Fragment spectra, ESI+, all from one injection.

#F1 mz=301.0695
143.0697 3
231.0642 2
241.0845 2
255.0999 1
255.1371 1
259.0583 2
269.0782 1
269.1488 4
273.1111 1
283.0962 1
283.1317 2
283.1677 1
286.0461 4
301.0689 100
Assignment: Composition C16H13O6+; not identified further. Retention 6.3 min.

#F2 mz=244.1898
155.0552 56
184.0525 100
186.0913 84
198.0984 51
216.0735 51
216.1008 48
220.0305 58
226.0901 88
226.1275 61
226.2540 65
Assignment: Ion formula probably C13H26NO3+. Retention 6.4 min.

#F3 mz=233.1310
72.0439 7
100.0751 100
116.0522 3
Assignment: Ion formula probably C18H17+. May be an in-source fragment. Some main peaks are unassigned, so the spectrum may be mixed. Retention 6.4 min.

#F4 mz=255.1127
72.0440 2 C3H6NO+
88.0211 3 C3H6NS+
100.0752 29 C5H10NO+
116.0524 28 C5H10NS+
255.1133 100 C10H20N2NaO2S+ (precursor)
Assignment: [M+Na]+ of C10H20N2O2S; best candidate, uncertain: diethylcarbamothioyl N,N-diethylcarbamate, CCN(CC)C(=O)OC(=S)N(CC)CC. Retention 6.4 min.

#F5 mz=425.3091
57.0339 4
59.0465 15
59.0495 76 C3H7O+
99.0798 5 C6H11O+
101.0954 5 C6H13O+
115.0747 7 C6H11O2+
117.0903 100 C6H13O2+
118.0938 4
175.1320 18 C9H19O3+
233.1746 4
Assignment: [M+H]+ of C21H44O8; best candidate, uncertain: PPG (7), CC(O)COC(C)COC(C)COC(C)COC(C)COC(C)COC(C)CO. Retention 6.5 min.
Possible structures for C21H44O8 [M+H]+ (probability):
- PPG (7), CC(O)COC(C)COC(C)COC(C)COC(C)COC(C)COC(C)CO, p=67%
- other, p=33%

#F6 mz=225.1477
139.0747 10 C8H11O2+ (C5H10O lost)
151.0747 10 C9H11O2+ (C4H10O lost)
161.1320 11 C12H17+ (CH2O2 + H2O lost)
165.0903 17 C10H13O2+ (C3H8O lost)
165.1265 20 C11H17O+ (C2H4O2 lost)
183.1370 17 C11H19O2+ (C2H2O lost)
193.0849 17
193.1214 24 C12H17O2+ (CH4O lost)
197.0952 17
205.0641 11
207.1000 11
207.1368 32 C13H19O2+ (H2O lost)
219.0796 16
225.1478 100 C13H21O3+ (precursor)
Assignment: C13H21O3+; most likely C13H20O3 as [M+H]+. No structure assigned. Retention 6.8 min.
Possible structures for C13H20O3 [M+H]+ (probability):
- Methyl jasmonate, CCC=CCC1C(=O)CCC1CC(=O)OC, p=46%
- other, p=54%

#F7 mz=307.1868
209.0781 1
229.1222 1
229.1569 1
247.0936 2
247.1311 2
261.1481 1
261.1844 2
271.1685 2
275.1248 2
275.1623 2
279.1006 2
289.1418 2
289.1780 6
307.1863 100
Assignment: Ion formula probably C16H28NaO4+. This scan alone may not settle the call. Retention 6.8 min.

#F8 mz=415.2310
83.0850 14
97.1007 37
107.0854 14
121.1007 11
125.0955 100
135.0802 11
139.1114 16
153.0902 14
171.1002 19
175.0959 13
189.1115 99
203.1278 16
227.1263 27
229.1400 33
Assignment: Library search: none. Tentative formulas, best first: C21H35O8+ (score 0.69, explains 78%). If right, neutral C21H34O8, [M+H]+. If C21H35O8+: assigned ions: 227.1263 C12H19O4+, 203.1278 C10H19O4+, 189.1115 C9H17O4+, 175.0959 C8H15O4+, 171.1002 C9H15O3+, 153.0902 C9H13O2+, 139.1114 C9H15O+, 135.0802 C9H11O+, 125.0955 C8H13O+, 121.1007 C9H13+, 107.0854 C8H11+, 97.1007 C7H13+, 83.0850 C6H11+. Retention 6.9 min.

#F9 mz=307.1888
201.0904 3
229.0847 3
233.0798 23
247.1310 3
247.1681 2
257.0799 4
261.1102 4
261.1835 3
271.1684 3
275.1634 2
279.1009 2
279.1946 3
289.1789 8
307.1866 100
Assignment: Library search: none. No confident formula. Losses from the precursor: H2O to 289.1789, CO to 279.1946, 2 H2O to 271.1684, CH2O2 to 261.1835. Retention 7.2 min.

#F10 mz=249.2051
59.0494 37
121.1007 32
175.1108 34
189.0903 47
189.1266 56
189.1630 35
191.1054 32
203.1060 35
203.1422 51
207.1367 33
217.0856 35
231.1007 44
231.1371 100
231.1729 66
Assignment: Ion formula probably C13H29O4+. This spectrum alone may not be enough to confirm it. Retention 7.3 min.

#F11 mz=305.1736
107.0854 2 C8H11+
171.0802 3 C12H11O+
199.1475 3 C15H19+
203.1062 3 C13H15O2+
227.1426 21 C16H19O+ (C2H6O3 lost)
241.1583 5 C17H21O+ (CH2O2 + H2O lost)
245.1170 2 C15H17O3+ (C3H8O lost)
245.1528 5 C16H21O2+ (C2H4O2 lost)
249.0861 6
259.1685 8 C17H23O2+ (CH2O2 lost)
273.1477 14 C17H21O3+ (CH4O lost)
287.1637 14 C18H23O3+ (H2O lost)
287.1997 3
305.1731 100 C18H25O4+ (precursor)
Assignment: C18H25O4+; most likely C18H24O4 as [M+H]+. No structure assigned. Retention 7.3 min.

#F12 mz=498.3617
59.0493 47 C3H7O+
97.0642 15 C6H9O+
99.0795 5 C6H11O+
101.0951 4
115.0747 100 C6H11O2+
117.0904 58 C6H13O2+
173.1156 4 C9H17O3+
175.1320 15 C9H19O3+
233.1720 5
251.1238 4
Assignment: C24H52NO9+; most likely C24H48O9 as [M+NH4]+. No structure assigned. Retention 7.4 min.

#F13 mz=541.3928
57.0339 7 C3H5O+
59.0465 14
59.0495 95 C3H7O+
97.0640 3
99.0800 7 C6H11O+
101.0954 6 C6H13O+
115.0749 15 C6H11O2+
117.0905 100 C6H13O2+
125.0949 3
135.1006 3
175.1322 18 C9H19O3+
229.1403 5
523.2342 3
Assignment: Likely PPG (9), CC(O)COC(C)COC(C)COC(C)COC(C)COC(C)COC(C)COC(C)COC(C)CO (C27H56O10, [M+H]+). Retention 7.8 min.
Possible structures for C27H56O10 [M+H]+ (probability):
- PPG (9), CC(O)COC(C)COC(C)COC(C)COC(C)COC(C)COC(C)COC(C)COC(C)CO, p=78%
- other, p=22%

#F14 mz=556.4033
59.0464 11
59.0494 74 C3H7O+
97.0641 13 C6H9O+
99.0799 7 C6H11O+
101.0953 6 C6H13O+
115.0747 100 C6H11O2+
117.0903 92 C6H13O2+
135.1001 4 C6H15O3+
173.1157 4
175.1322 21 C9H19O3+
233.1730 9 C12H25O4+
Assignment: C27H58NO10+; most likely C27H54O10 as [M+NH4]+. No structure assigned. Class: Organooxygen compounds. Retention 8.1 min.

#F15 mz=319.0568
100.0753 13 C5H10NO+
154.0293 2 C5H9NNaOS+
155.0372 5
187.0092 49
188.0170 10 C5H11NNaOS2+
248.0204 2
255.1132 10 C10H20N2NaO2S+ (S2 lost)
319.0571 100 C10H20N2NaO2S3+ (precursor)
Assignment: C10H20N2NaO2S3+; most likely C10H20N2O2S3 as [M+Na]+. No structure assigned. Retention 8.2 min.
Possible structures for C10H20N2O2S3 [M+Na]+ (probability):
- CCN(CC)C(=O)SSSC(=O)N(CC)CC (in silico), p=20%
- other, p=80%

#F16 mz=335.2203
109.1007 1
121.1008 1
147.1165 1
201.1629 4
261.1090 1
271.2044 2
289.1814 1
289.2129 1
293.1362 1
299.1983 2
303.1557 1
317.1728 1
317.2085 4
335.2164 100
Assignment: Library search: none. No confident formula. Losses from the precursor: H2O to 317.2085, 2 H2O to 299.1983, CH2O2 + H2O to 271.2044. Small ions: 147.1165 C11H15+, 121.1008 C9H13+, 109.1007 C8H13+. Retention 8.4 min.

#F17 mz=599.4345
57.0338 6 C3H5O+
59.0464 12
59.0494 97 C3H7O+
69.0698 7 C5H9+
100.0749 9
101.0951 9 C6H13O+
115.0745 24 C6H11O2+
117.0904 100 C6H13O2+
137.0582 8 C8H9O2+
139.0730 6
153.0900 7 C9H13O2+
175.1320 19 C9H19O3+
187.0926 8
229.1396 17
Assignment: Likely PPG (10), CC(O)COC(C)COC(C)COC(C)COC(C)COC(C)COC(C)COC(C)COC(C)COC(C)CO or a close isomer (C30H62O11, [M+H]+). Class: Organooxygen compounds. Retention 8.4 min.
Possible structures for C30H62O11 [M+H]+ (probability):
- PPG (10), CC(O)COC(C)COC(C)COC(C)COC(C)COC(C)COC(C)COC(C)COC(C)COC(C)CO, p=35%
- other, p=65%

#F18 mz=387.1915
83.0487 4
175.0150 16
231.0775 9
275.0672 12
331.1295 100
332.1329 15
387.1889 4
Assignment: Ion formula probably C21H27N2O5+. This scan alone may not settle the call. Retention 8.4 min.

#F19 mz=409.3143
59.0466 20
59.0495 100 C3H7O+
95.0852 12 C7H11+
99.0799 10 C6H11O+
101.0591 14 C5H9O2+
101.0958 14 C6H13O+
109.1005 11 C8H13+
117.0905 62 C6H13O2+
123.0796 10 C8H11O+
195.0627 10
209.0776 12
223.0929 14
305.1712 10
349.1968 11
Assignment: C21H45O7+; most likely C21H44O7 as [M+H]+. No structure assigned. Retention 8.6 min.
Possible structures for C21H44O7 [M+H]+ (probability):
- CC(O)COC(C)COC(C)COC(C)COC(C)COC(C)COC(C)C (in silico), p=9%
- CC(C)OC(C)COC(C)COC(C)COC(C)COC(C)COC(C)CO, p=4%
- other, p=87%

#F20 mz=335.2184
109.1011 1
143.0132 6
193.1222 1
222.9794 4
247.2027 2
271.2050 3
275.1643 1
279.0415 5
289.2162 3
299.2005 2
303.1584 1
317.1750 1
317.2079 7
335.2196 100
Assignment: Ion formula probably C18H32NaO4+. This scan alone may not settle the call. Retention 8.6 min.

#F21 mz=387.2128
97.1011 1 C7H13+
125.0955 2 C8H13O+
135.0802 1 C9H11O+
153.0906 1 C9H13O2+
189.1119 2 C9H17O4+
249.1099 2
254.2469 9
261.0361 3
303.1330 2
331.1310 2
341.2109 1
355.1871 2 C20H28NaO4+ (CH4O lost)
369.2034 2
387.2144 100 C21H32NaO5+ (precursor)
Assignment: C21H32NaO5+; most likely C21H32O5 as [M+Na]+. No structure assigned. Retention 8.6 min.
Possible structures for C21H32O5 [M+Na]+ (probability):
- Tetrahydrocortisone, CC12CCC(O)CC1CCC1C2C(=O)CC2(C)C1CCC2(O)C(=O)CO, p=35%
- COC1CC2(CCC3(O2)C(C)CC2OC(=O)C4(C)CCCC3(C)C24)CO1, p=8%
- other, p=57%

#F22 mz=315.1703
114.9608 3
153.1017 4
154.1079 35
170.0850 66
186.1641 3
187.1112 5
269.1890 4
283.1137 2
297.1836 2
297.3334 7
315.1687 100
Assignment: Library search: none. No confident formula. Small ions: 154.1079 C6H12N5+, 153.1017 C8H13N2O+. Retention 9.3 min.

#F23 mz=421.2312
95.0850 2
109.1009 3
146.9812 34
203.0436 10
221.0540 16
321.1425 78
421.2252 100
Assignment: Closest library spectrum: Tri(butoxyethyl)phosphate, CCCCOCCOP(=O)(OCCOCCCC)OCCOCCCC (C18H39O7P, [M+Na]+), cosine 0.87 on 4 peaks; too weak to name it. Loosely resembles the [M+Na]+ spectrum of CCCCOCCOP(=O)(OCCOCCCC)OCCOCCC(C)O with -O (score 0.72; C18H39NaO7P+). Tentative formulas, best first: C18H39NaO7P+ (score 0.44, explains 89%). Retention 9.6 min.

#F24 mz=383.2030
109.1008 2 C8H13+
173.1169 1 C9H17O3+
207.0621 1
267.1198 7 C12H20NaO5+
268.1232 1
271.0783 1
281.1355 4 C13H22NaO5+
282.1384 1
327.1407 16 C14H24NaO7+ (C4H8 lost)
328.1444 2
347.2187 1
383.2031 100 C18H32NaO7+ (precursor)
Assignment: Likely Tributyl citrate, CCCCOC(=O)CC(O)(CC(=O)OCCCC)C(=O)OCCCC (C18H32O7, [M+Na]+). Retention 9.7 min.
Possible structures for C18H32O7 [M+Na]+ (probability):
- Tributyl citrate, CCCCOC(=O)CC(O)(CC(=O)OCCCC)C(=O)OCCCC, p=86%
- tris(2-methylpropyl) 2-hydroxypropane-1,2,3-tricarboxylate, CC(C)COC(=O)CC(O)(CC(=O)OCC(C)C)C(=O)OCC(C)C, p=6%
- other, p=8%

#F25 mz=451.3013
89.0594 16
95.0851 12 C7H11+
109.1005 11 C8H13+
121.1003 10 C9H13+
133.0853 12
135.1159 9 C10H15+
137.0956 8 C9H13O+
149.1315 8 C11H17+
165.0890 8
195.0621 11 C8H12NaO4+
229.1409 8 C10H22NaO4+
281.1723 8
323.1814 100 C16H28NaO5+
363.2130 32 C19H32NaO5+ (C5H12O lost)
Assignment: Ion formula probably C24H44NaO6+. Retention 10.1 min.
Possible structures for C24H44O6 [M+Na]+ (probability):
- Sorbitan monooleate, CCCCCCCCC=CCCCCCCCC(=O)OCC(O)C1OCC(O)C1O, p=31%
- other, p=69%

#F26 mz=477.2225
69.0694 3 C5H9+
111.1163 17 C8H15+
171.0047 3
279.0617 69 C15H12NaO4+
280.0651 9
389.1707 18 C23H26NaO4+ (C4H8O2 lost)
390.1738 4
477.2228 100 C27H34NaO6+ (precursor)
Assignment: Tentatively CC(C)C(=O)OCC(C)(C)C(OC(=O)c1ccccc1C(=O)OCc1ccccc1)C(C)C or a related isomer (C27H34O6, [M+Na]+). Retention 10.4 min.
Possible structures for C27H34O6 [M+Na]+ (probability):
- CC(C)C(=O)OCC(C)(C)C(OC(=O)c1ccccc1C(=O)OCc1ccccc1)C(C)C, p=56%
- CCCC(=O)OCC(C)(C)C(OC(=O)c1ccccc1C(=O)OCc1ccccc1)C(C)C, p=8%
- CC(C)C(=O)OC(C(C)C)C(C)(C)COC(=O)c1ccccc1C(=O)OCc1ccccc1 (in silico), p=3%
- other, p=33%

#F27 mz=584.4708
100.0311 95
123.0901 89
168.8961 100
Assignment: Composition C30H66NO9+; not identified further. This scan alone may not settle the call. Retention 10.7 min.

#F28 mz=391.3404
57.0704 9 C4H9+
71.0851 20 C5H11+
85.1006 20 C6H13+
89.0592 100
95.0850 10 C7H11+
97.1010 9 C7H13+
107.0698 15 C4H11O3+
109.1007 12 C8H13+
123.1162 10 C9H15+
133.0853 65
151.0960 11 C6H15O4+
177.1114 9
195.1221 21 C8H19O5+
373.3085 9
Assignment: Tentatively 2-[2-[2-(2-tetradecoxyethoxy)ethoxy]ethoxy]ethanol, CCCCCCCCCCCCCCOCCOCCOCCOCCO or a related isomer (C22H46O5, [M+H]+). Retention 10.7 min.
Possible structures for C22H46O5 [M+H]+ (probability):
- 2-[2-[2-(2-tetradecoxyethoxy)ethoxy]ethoxy]ethanol, CCCCCCCCCCCCCCOCCOCCOCCOCCO, p=59%
- other, p=41%

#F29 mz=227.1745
100.1115 63 C6H14N+
209.1641 42 C12H21N2O+ (H2O lost)
227.1746 100 C12H23N2O2+ (precursor)
Assignment: [M+H]+ of C12H22N2O2; best candidate, uncertain: 1,8-diazacyclotetradecane-2,7-dione, O=C1CCCCC(=O)NCCCCCCN1. Retention 11.2 min.
Possible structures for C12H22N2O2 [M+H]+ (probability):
- 1,8-diazacyclotetradecane-2,7-dione, O=C1CCCCC(=O)NCCCCCCN1, p=65%
- other, p=35%

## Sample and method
Source given for the study: environmental samples
Mass spectrometer: LTQ Orbitrap Elite
Sample metadata: material: sea spray aerosol on filter
Project: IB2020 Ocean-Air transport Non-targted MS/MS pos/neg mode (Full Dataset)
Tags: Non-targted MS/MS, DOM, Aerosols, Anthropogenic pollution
